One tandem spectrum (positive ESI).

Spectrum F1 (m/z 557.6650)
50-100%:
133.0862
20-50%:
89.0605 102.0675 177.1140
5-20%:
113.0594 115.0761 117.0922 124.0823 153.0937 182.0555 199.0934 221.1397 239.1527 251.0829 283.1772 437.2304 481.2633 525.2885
Small ions: 117.0922 C6H13O2+, 115.0761 C6H11O2+, 89.0605 C4H9O2+. Often a marker: 89.0605 (polyethylene glycol unit); isomers are possible. Observed at 3.3 min.

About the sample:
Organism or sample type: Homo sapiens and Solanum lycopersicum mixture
Instrument: maXis
Material: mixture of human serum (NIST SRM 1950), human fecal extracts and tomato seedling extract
Extract: 70/30 methanol/water, SPE Oasis HLB
Data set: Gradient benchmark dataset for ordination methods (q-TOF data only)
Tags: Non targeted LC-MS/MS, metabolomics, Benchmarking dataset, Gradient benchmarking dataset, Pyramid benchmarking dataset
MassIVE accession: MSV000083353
